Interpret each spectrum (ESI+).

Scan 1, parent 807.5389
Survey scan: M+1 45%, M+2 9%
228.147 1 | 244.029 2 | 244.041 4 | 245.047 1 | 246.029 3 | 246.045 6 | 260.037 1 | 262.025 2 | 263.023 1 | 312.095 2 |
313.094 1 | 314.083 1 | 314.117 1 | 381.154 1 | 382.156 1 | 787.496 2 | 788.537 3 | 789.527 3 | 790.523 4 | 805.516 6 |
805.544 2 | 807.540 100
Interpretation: Losses from the precursor: NH3 to 790.523, H2O to 789.527. Retention 6.8 min. CE 20.

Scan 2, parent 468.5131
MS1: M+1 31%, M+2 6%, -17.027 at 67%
111.118 35 C8H15+ | 112.119 11 | 125.128 4 | 139.150 7 | 141.157 3 | 143.134 3 | 149.065 3 | 153.159 8 | 191.185 6 | 297.322 4 |
434.426 3 | 451.445 41 | 451.489 100 C31H63O+ (loss of NH3) | 452.105 5 | 452.433 4 | 452.471 7 | 452.494 21 | 452.522 10 | 453.456 6 | 453.507 9
Interpretation: Tentative composition C31H66NO+. A better scan would help confirm this. Confidence 0.80. Retention 6.8 min. CE 20.

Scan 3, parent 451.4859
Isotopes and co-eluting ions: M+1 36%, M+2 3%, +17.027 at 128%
111.117 30 C8H15+ | 125.132 26 C9H17+ | 153.163 54 C11H21+ | 155.005 27 | 155.171 17 | 271.253 24 | 451.488 100 C31H63O+ (precursor)
Interpretation: Tentative composition C31H63O+. Another ion of the same compound would help confirm this. Confidence 0.80. Retention 6.7 min. CE 20.

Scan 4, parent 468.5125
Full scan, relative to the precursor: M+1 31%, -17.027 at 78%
111.110 2 | 111.119 14 | 112.122 7 | 113.071 3 | 125.131 2 | 126.139 3 | 139.158 3 | 181.193 3 | 221.225 3 | 241.240 3 |
273.830 3 | 440.783 2 | 451.487 100 C31H63O+ (loss of NH3) | 452.488 17 | 453.495 39
Interpretation: Tentative composition C31H66NO+. Confidence 0.82. Retention 6.7 min. CE 20.

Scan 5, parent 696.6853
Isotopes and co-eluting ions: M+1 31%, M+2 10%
109.105 4 | 264.266 15 C18H34N+ | 264.279 4 | 265.262 5 | 265.280 3 | 270.274 5 | 271.284 9 | 282.280 31 C18H36NO+ | 300.285 11 | 301.306 4 |
318.291 13 | 319.304 3 | 365.185 4 | 396.447 6 | 416.333 3 | 660.656 12 | 661.598 3 | 661.644 10 C44H85O3+ (loss of H2O + NH3) | 678.672 100 C44H88NO3+ (loss of H2O) | 679.642 11 |
679.676 39 | 696.687 41 C44H90NO4+ (precursor)
Interpretation: A weak lead: Cer 44:0;O3, C44H89NO4, [M+H]+. Confidence 0.55. Retention 6.6 min. CE 20.

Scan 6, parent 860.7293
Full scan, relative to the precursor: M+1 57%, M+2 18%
121.102 4 | 135.111 3 | 135.120 4 | 147.119 3 | 161.133 11 C12H17+ | 163.143 4 | 175.154 3 | 189.158 3 | 203.186 13 | 215.180 4 |
215.192 3 | 231.204 3 | 247.239 3 | 330.754 2 | 397.380 100 C29H49+ | 398.374 24 | 398.389 29 | 412.287 11 C26H38NO3+ | 429.313 4 C31H41O+ | 429.335 6 C28H45O3+ |
432.864 2 | 807.695 2
Interpretation: [M+NH4]+ of C53H94O7; probably CCCCCCCCCCCCCCCCCC(=O)OCC1OC(OC2CCC3(C)C(=CCC4C3CCC3(C)C(C(C)CCC(CC)C(C)C)CCC43)C2)C(O)C(O)C1O or a near isomer. Likely class: Steroids and steroid derivatives. Confidence 0.74. Retention 6.6 min. CE 20.
Chance of each structure for C53H94O7 [M+NH4]+: CCCCCCCCCCCCCCCCCC(=O)OCC1OC(OC2CCC3(C)C(=CCC4C3CCC3(C)C(C(C)CCC(CC)C(C)C)CCC43)C2)C(O)C(O)C1O 0.44; none of these 0.56

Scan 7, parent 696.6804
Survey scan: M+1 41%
107.086 7 C8H11+ | 264.260 3 | 264.274 6 | 265.245 4 | 265.263 9 | 270.273 3 | 282.268 10 | 282.282 25 C18H36NO+ | 283.293 3 | 300.229 3 |
300.285 19 | 300.296 7 | 301.293 14 | 318.292 6 | 396.419 4 C26H54NO+ | 397.437 3 | 660.636 7 | 660.676 11 | 678.672 100 C44H88NO3+ (loss of H2O) | 679.679 24 |
680.690 17 | 696.676 19
Interpretation: A weak lead: Cer 44:0;O3, C44H89NO4, [M+H]+. Confidence 0.56. Retention 6.6 min. CE 20.

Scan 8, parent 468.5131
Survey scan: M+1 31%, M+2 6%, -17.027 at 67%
111.113 19 | 111.119 7 | 125.131 2 | 151.154 5 | 186.869 3 | 197.215 2 | 221.068 6 | 274.805 8 | 449.473 2 | 451.423 2 |
451.483 100 C31H63O+ (loss of NH3) | 452.466 28 | 452.492 31 | 453.427 3 | 453.496 9
Interpretation: Tentative composition C31H66NO+. A better scan would help confirm this. Confidence 0.80. Retention 6.8 min. CE 20.

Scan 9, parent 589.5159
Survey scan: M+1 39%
107.042 1 | 119.095 1 | 123.042 1 | 127.042 3 | 139.040 36 C7H7O3+ | 140.034 1 | 140.041 1 | 151.042 1 | 153.053 2 C8H9O3+ | 155.033 13 C7H7O4+ |
162.066 1 | 165.048 5 | 165.061 2 | 169.048 1 | 169.109 1 | 197.083 1 | 223.149 1 | 305.282 1 | 453.961 1 | 589.515 100 C38H69O4+ (precursor)
Interpretation: Tentative composition C38H69O4+. Confidence 0.84. Retention 6.6 min. CE 20.

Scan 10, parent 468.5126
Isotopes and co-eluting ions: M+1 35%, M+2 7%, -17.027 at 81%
111.110 9 | 125.142 8 | 451.485 100 C31H63O+ (loss of NH3) | 451.515 8 | 452.511 8 | 453.481 8
Interpretation: Tentative composition C31H66NO+. A better scan would help confirm this. Confidence 0.80. Retention 6.8 min. CE 20.

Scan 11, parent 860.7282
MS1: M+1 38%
109.105 3 | 135.114 5 | 135.124 3 | 147.120 5 | 149.132 4 | 161.128 6 | 173.139 3 | 175.138 3 | 179.188 3 | 189.164 2 |
203.172 10 | 243.209 7 C18H27+ | 261.252 3 | 397.327 3 | 397.368 39 C25H49O3+ | 397.383 100 C29H49+ | 397.474 5 | 398.379 23 C28H48N+ | 399.397 8 C29H51+ | 411.321 5 |
429.280 5 | 429.314 2
Interpretation: Tentative composition C53H98NO7+. Likely class: Steroids and steroid derivatives. Confidence 0.89. Retention 6.7 min. CE 20.

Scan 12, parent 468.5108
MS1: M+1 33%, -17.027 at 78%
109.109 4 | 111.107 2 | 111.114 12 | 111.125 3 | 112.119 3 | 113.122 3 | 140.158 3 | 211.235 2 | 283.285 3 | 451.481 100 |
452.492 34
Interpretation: Tentative composition C31H66NO+. A better scan would help confirm this. Retention 6.8 min. CE 20.

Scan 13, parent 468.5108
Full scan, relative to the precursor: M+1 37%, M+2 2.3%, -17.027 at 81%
111.112 19 | 111.125 8 | 125.129 6 | 125.136 8 | 139.153 5 | 144.833 5 | 146.102 5 | 153.164 4 C11H21+ | 156.178 7 | 301.071 4 |
342.795 5 | 393.292 6 | 451.371 14 | 451.485 100 C31H63O+ (loss of NH3) | 452.472 12 | 452.494 39 | 453.500 7
Interpretation: Tentative composition C31H66NO+. A better scan would help confirm this. Confidence 0.80. Retention 6.7 min. CE 20.

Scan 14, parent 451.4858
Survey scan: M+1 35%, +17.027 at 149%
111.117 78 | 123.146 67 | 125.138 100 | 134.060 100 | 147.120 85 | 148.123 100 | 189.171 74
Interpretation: Tentative composition C31H63O+. Another ion of the same compound would help confirm this. Some main peaks are unassigned, so the spectrum may be mixed. Retention 6.8 min. CE 20.

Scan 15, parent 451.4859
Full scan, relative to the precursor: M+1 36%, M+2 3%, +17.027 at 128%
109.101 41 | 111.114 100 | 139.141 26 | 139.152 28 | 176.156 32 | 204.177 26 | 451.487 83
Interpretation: Tentative composition C31H63O+. Retention 6.8 min. CE 20.

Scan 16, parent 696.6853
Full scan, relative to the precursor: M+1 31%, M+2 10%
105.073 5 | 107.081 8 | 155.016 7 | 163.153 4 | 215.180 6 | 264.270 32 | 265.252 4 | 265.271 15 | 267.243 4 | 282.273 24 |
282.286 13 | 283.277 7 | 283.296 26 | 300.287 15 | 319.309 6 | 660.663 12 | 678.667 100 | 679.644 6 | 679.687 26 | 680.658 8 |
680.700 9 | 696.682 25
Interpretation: Ion formula C44H90NO4+; adduct and structure open. A better scan would help confirm this. Retention 6.6 min. CE 20.

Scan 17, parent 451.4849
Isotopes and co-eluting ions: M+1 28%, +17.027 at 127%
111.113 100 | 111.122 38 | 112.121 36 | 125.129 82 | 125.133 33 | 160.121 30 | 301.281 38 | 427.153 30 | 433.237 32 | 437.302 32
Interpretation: Tentative composition C31H63O+. Another ion of the same compound would help confirm this. Some main peaks are unassigned, so the spectrum may be mixed. Retention 6.8 min. CE 20.

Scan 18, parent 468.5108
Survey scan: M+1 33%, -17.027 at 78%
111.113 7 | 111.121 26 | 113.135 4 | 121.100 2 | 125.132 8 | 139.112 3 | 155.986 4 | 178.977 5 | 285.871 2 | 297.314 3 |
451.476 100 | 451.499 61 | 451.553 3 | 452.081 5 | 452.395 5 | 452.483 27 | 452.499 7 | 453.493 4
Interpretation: Tentative composition C31H66NO+. A better scan would help confirm this. Retention 6.8 min. CE 20.

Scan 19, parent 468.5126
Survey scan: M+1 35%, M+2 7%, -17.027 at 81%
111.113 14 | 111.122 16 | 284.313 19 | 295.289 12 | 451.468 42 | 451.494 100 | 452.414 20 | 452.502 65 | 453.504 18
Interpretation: Tentative composition C31H66NO+. A better scan would help confirm this. Some main peaks are unassigned, so the spectrum may be mixed. Retention 6.9 min. CE 20.

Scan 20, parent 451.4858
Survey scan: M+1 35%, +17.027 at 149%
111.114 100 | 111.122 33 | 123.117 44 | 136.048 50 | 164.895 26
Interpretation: Tentative composition C31H63O+. Some main peaks are unassigned, so the spectrum may be mixed. Retention 6.8 min. CE 20.

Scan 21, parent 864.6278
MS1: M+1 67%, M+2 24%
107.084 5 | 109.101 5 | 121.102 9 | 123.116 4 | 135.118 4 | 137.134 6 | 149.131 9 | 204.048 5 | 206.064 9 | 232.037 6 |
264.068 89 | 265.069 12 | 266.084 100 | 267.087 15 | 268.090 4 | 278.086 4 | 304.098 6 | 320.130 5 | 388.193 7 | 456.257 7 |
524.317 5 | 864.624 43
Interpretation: By mass alone: 137.134 C10H17+. Retention 6.9 min. CE 20.

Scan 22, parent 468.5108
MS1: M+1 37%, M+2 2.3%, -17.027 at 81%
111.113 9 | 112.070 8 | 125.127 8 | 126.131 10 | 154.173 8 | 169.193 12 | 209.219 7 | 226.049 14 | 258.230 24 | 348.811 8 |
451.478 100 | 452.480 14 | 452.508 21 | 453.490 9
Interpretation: Tentative composition C31H66NO+. A better scan would help confirm this. Retention 6.7 min. CE 20.

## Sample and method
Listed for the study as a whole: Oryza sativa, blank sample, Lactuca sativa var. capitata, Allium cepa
Acquired on: Waters Xevo G2 Q-Tof
Run details: organism: Allium tuberosum; tissue: leaf, stem; growth med: soil (promix and vermiculite)
Title: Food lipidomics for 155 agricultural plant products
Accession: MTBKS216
